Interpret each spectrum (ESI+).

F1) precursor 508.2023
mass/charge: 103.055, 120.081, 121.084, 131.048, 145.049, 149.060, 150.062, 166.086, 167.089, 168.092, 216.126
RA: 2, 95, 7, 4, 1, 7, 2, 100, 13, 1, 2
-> Tentative composition C21H34NO13+. This ion alone may not settle the call. Confidence 0.79. Retention 34 s.
Peak assignments: m/z 166.086 C9H12NO2+ | m/z 149.060 C9H9O2+ | m/z 120.081 C8H10N+

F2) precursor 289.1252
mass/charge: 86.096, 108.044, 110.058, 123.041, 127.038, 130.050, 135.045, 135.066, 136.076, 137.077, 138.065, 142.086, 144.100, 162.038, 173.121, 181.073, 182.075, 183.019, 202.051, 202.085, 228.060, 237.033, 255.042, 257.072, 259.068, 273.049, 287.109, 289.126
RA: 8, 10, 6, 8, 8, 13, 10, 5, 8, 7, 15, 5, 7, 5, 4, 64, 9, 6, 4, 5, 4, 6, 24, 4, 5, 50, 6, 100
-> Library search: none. Formula: undetermined. Small ions: 142.086 C7H12NO2+, 108.044 C6H6NO+. Retention 40 s.

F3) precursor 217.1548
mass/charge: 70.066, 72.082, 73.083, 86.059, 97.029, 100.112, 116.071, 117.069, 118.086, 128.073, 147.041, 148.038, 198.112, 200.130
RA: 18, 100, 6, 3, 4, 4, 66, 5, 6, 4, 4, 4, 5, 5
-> Ion formula C10H21N2O3+; adduct and structure open. A better scan would help confirm this. Retention 30 s.

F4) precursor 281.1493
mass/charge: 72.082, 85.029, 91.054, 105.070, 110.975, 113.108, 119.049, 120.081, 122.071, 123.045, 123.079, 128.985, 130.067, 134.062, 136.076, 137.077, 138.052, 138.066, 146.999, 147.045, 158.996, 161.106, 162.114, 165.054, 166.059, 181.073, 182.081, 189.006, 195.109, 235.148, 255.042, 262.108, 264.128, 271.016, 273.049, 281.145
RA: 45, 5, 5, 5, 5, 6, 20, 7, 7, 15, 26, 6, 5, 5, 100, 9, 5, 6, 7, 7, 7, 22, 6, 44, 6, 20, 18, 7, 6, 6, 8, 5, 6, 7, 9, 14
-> [M+H]+ of C14H20N2O4; probably Tyrosyl-Valine, CC(C)C(NC(=O)C(N)Cc1ccc(O)cc1)C(=O)O or a near isomer. Class: Carboxylic acids and derivatives. A better scan would help confirm this. Confidence 0.84. Retention 40 s.
Chance of each structure for C14H20N2O4 [M+H]+: Tyrosyl-Valine, CC(C)C(NC(=O)C(N)Cc1ccc(O)cc1)C(=O)O 0.84 | not listed 0.16
Peak assignments: m/z 182.081 C9H12NO3+ (loss of C5H9NO) | m/z 181.073 C9H11NO3+• | m/z 165.054 C9H9O3+ | m/z 136.076 C8H10NO+ | m/z 123.045 C7H7O2+ | m/z 120.081 C8H10N+ | m/z 119.049 C8H7O+ | m/z 113.108 C6H13N2+ | m/z 105.070 C8H9+ | m/z 91.054 C7H7+ | m/z 85.029 C4H5O2+

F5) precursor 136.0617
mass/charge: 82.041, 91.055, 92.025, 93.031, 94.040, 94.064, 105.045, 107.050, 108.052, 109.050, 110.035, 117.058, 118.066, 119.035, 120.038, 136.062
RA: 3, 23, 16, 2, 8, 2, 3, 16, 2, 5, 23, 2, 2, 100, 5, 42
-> Tentative composition C5H6N5+. This spectrum alone may not be enough to confirm it. Confidence 0.82. Retention 21 s.
Peak assignments: m/z 136.062 precursor | m/z 119.035 C5H3N4+ (loss of NH3) | m/z 109.050 C4H5N4+ (loss of HCN) | m/z 94.040 C4H4N3+ (loss of CH2N2) | m/z 92.025 C4H2N3+ (loss of CH4N2)

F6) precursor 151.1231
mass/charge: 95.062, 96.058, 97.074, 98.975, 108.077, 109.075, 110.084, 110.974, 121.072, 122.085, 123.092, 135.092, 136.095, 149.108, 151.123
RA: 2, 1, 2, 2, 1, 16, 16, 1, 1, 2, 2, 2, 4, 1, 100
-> Tentative composition C9H15N2+. This spectrum alone may not be enough to confirm it. Confidence 0.84. Retention 53 s.
Peak assignments: m/z 151.123 precursor | m/z 135.092 C8H11N2+ (loss of CH4) | m/z 123.092 C7H11N2+ (loss of C2H4) | m/z 122.085 C7H10N2+• | m/z 109.075 C6H9N2+ (loss of C3H6)

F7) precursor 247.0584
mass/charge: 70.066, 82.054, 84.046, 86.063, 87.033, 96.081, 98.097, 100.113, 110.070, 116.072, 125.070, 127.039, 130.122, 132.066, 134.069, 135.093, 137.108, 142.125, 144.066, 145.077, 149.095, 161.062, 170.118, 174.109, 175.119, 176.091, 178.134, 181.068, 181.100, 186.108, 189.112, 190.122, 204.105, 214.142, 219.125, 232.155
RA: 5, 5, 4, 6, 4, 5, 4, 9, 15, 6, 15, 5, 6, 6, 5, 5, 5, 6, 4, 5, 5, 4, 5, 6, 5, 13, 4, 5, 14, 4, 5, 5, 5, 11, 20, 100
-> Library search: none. Formula: undetermined. Small ions: 127.039 C6H7O3+. Retention 27 s.

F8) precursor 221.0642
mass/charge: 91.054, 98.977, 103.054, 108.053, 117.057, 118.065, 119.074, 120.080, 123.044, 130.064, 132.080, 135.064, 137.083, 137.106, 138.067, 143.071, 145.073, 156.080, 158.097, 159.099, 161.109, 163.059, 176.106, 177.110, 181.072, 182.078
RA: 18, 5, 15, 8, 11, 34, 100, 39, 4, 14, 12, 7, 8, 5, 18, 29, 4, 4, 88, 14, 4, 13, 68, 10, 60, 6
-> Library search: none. Formula: undetermined. Small ions: 103.054 C8H7+, 91.054 C7H7+. Often a marker: 91.054 (benzyl or tropylium); isomers are possible. Retention 45 s.

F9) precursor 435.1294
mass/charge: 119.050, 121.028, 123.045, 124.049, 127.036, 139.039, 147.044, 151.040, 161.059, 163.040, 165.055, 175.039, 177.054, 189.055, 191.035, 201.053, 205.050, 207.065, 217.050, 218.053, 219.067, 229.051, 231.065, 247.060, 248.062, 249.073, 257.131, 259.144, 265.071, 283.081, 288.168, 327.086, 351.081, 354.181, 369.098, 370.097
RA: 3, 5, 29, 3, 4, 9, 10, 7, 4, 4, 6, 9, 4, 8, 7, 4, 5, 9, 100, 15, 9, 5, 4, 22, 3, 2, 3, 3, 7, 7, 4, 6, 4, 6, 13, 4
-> C21H23O10+; most likely C21H22O10 as [M+H]+. No structure assigned. Confidence 0.75. Retention 51 s.
Peak assignments: m/z 369.098 C20H17O7+ (loss of CH6O3) | m/z 327.086 C18H15O6+ | m/z 283.081 C13H15O7+ | m/z 265.071 C13H13O6+ | m/z 247.060 C13H11O5+ | m/z 217.050 C12H9O4+ | m/z 207.065 C11H11O4+ | m/z 205.050 C11H9O4+ | m/z 189.055 C11H9O3+ | m/z 177.054 C10H9O3+ | m/z 175.039 C10H7O3+ | m/z 165.055 C9H9O3+ | m/z 161.059 C10H9O2+ | m/z 151.040 C8H7O3+ | m/z 147.044 C9H7O2+ | m/z 139.039 C7H7O3+ | m/z 123.045 C7H7O2+ | m/z 121.028 C7H5O2+

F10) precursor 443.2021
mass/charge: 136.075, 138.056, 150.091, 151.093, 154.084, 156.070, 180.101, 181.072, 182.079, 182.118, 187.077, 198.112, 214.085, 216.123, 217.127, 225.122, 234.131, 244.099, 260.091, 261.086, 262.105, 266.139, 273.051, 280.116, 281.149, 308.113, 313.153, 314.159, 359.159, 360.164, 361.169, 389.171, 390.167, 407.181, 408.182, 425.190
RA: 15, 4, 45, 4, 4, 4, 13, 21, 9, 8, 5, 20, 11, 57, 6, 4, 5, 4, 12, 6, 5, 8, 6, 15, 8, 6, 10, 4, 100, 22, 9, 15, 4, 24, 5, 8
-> C20H31N2O9+; most likely C20H30N2O9 as [M+H]+. No structure assigned. Confidence 0.82. Retention 45 s.
Chance of each structure for C20H30N2O9 [M+H]+: CC(C)C(NCC1(O)OCC(O)C(O)C1O)C(=O)NC(Cc1ccc(O)cc1)C(=O)O 0.18 | CC(C)C(NCC(=O)C(O)C(O)C(O)CO)C(=O)NC(Cc1ccc(O)cc1)C(=O)O (in silico) 0.10 | not listed 0.72
Peak assignments: m/z 407.181 C20H27N2O7+ (loss of 2 H2O) | m/z 389.171 C20H25N2O6+ (loss of 3 H2O) | m/z 359.159 C16H25NO8+• | m/z 313.153 C15H23NO6+• | m/z 308.113 C15H18NO6+ | m/z 281.149 C14H21N2O4+ | m/z 266.139 C14H20NO4+ | m/z 216.123 C10H18NO4+ | m/z 198.112 C10H16NO3+ | m/z 182.118 C10H16NO2+ | m/z 150.091 C9H12NO+ | m/z 138.056 C7H8NO2+ | m/z 136.075 C8H10NO+

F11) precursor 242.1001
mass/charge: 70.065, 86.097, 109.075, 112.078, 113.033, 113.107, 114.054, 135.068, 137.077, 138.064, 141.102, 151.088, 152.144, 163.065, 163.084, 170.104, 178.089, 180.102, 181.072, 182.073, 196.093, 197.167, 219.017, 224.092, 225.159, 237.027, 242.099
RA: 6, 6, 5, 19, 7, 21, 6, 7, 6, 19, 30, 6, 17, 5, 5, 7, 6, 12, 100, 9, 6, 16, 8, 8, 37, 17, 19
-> Ion formula C9H17NNaO5+; adduct and structure open. This ion alone may not settle the call. Much of the strong signal is not assigned to this ion. Retention 40 s.

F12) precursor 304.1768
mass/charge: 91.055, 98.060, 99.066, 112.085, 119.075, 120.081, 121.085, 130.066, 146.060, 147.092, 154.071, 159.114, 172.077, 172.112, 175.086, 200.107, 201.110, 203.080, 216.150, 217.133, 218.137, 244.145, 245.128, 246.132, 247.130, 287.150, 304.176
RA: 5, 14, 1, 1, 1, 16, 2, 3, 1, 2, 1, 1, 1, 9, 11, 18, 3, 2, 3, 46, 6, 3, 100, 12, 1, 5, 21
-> [M+H]+ of C15H21N5O2; probably N=C(N)NCCCC1NC(=O)C(Cc2ccccc2)NC1=O or a near isomer. Class: Carboxylic acids and derivatives. Confidence 0.79. Retention 58 s.
Chance of each structure for C15H21N5O2 [M+H]+: N=C(N)NCCCC1NC(=O)C(Cc2ccccc2)NC1=O 0.79 | not listed 0.21
Peak assignments: m/z 304.176 precursor | m/z 287.150 C15H19N4O2+ (loss of NH3) | m/z 245.128 C14H17N2O2+ (loss of CH5N3) | m/z 217.133 C13H17N2O+ (loss of C2H5N3O) | m/z 200.107 C13H14NO+ | m/z 175.086 C10H11N2O+ | m/z 172.112 C12H14N+ | m/z 120.081 C8H10N+ | m/z 98.060 C5H8NO+ | m/z 91.055 C7H7+

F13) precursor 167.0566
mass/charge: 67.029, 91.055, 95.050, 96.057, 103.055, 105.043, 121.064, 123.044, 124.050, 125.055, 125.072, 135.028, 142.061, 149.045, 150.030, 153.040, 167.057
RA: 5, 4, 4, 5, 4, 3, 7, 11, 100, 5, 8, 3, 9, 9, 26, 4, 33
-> Tentative composition C6H7N4O2+. This spectrum alone may not be enough to confirm it. Confidence 0.83. Retention 27 s.
Chance of each structure for C6H6N4O2 [M+H]+: 7-methylxanthine, Cn1cnc2nc(O)nc(O)c21 0.09 | Cn1c(O)nc(O)c2ncnc1-2 (in silico) 0.03 | not listed 0.88
Peak assignments: m/z 167.057 precursor | m/z 150.030 C6H4N3O2+ (loss of NH3) | m/z 124.050 C5H6N3O+ (loss of HNCO) | m/z 96.057 C4H6N3+ (loss of C2HNO2) | m/z 67.029 C3H3N2+

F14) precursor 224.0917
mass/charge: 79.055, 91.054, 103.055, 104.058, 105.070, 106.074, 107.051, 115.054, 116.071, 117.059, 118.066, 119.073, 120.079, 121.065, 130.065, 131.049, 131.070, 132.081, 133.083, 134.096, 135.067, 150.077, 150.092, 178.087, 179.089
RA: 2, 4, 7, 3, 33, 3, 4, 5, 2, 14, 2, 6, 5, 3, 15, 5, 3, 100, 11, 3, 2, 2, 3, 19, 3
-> [M+H]+ of C11H13NO4; best candidate, uncertain: 2-(carboxymethylamino)-3-phenylpropanoic acid, O=C(O)CNC(Cc1ccccc1)C(=O)O. Class: Carboxylic acids and derivatives. Confidence 0.60. Retention 35 s.
Chance of each structure for C11H13NO4 [M+H]+: 2-(carboxymethylamino)-3-phenylpropanoic acid, O=C(O)CNC(Cc1ccccc1)C(=O)O 0.60 | not listed 0.40
Peak assignments: m/z 178.087 C10H12NO2+ (loss of CH2O2) | m/z 132.081 C9H10N+ (loss of C2H4O4) | m/z 131.049 C9H7O+ (loss of C2H7NO3) | m/z 130.065 C9H8N+ (loss of C2H6O4) | m/z 115.054 C9H7+ | m/z 105.070 C8H9+ | m/z 103.055 C8H7+ | m/z 91.054 C7H7+

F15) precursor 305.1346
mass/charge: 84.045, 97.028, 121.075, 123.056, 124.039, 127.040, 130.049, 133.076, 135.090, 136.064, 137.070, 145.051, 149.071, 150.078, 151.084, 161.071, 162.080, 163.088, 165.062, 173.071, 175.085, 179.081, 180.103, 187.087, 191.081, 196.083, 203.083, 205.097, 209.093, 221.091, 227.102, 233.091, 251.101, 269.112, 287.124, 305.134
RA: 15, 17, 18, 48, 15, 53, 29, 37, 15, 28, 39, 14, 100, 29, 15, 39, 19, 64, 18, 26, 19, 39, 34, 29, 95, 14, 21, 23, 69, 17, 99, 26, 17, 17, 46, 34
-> [M+H]+ of C12H20N2O7; probably Deoxyfructosazine, OCC(O)C(O)Cc1cnc(C(O)C(O)C(O)CO)cn1 or a near isomer. Class: Diazines. Confidence 0.72. Retention 21 s.
Chance of each structure for C12H20N2O7 [M+H]+: Deoxyfructosazine, OCC(O)C(O)Cc1cnc(C(O)C(O)C(O)CO)cn1 0.18 | OCC(O)C(O)Cc1cncc(C(O)C(O)C(O)CO)n1 0.12 | not listed 0.70
Peak assignments: m/z 305.134 precursor | m/z 287.124 C12H19N2O6+ (loss of H2O) | m/z 227.102 C10H15N2O4+ (loss of C2H6O3) | m/z 221.091 C11H13N2O3+ (loss of CH8O4) | m/z 209.093 C10H13N2O3+ (loss of C2H8O4) | m/z 205.097 C11H13N2O2+ | m/z 196.083 C6H14NO6+ | m/z 191.081 C10H11N2O2+ | m/z 187.087 C11H11N2O+ | m/z 179.081 C9H11N2O2+ | m/z 173.071 C10H9N2O+ | m/z 163.088 C9H11N2O+ | m/z 162.080 C9H10N2O+• | m/z 161.071 C9H9N2O+ | m/z 150.078 C8H10N2O+• | m/z 149.071 C8H9N2O+ | m/z 145.051 C9H7NO+• | m/z 137.070 C7H9N2O+ | m/z 136.064 C7H8N2O+• | m/z 133.076 C8H9N2+ | m/z 124.039 C6H6NO2+ | m/z 123.056 C6H7N2O+ | m/z 97.028 C5H5O2+ | m/z 84.045 C4H6NO+

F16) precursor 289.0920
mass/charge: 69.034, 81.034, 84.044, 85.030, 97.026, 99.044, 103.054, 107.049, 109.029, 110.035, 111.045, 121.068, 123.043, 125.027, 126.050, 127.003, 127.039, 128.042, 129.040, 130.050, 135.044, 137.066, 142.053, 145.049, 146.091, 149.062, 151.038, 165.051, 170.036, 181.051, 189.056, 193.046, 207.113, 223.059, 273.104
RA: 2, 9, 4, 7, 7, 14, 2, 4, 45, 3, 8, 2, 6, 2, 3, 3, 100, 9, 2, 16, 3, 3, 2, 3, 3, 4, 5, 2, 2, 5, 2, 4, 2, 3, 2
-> Ion formula C12H17O8+; adduct and structure open. A better scan would help confirm this. Confidence 0.98. Retention 19 s.
Peak assignments: m/z 127.039 C6H7O3+ | m/z 111.045 C6H7O2+ | m/z 109.029 C6H5O2+ | m/z 99.044 C5H7O2+ | m/z 81.034 C5H5O+

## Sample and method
Source given for the study: food metagenome
Acquired on: maXis
Preparation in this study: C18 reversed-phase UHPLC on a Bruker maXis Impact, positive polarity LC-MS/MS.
Method: maXis Impact C18 RP-UHPLC positive mode
Material: chocolate cake
Rerun: yes
Setting: food
Data set: GFOP CMI workshop test data
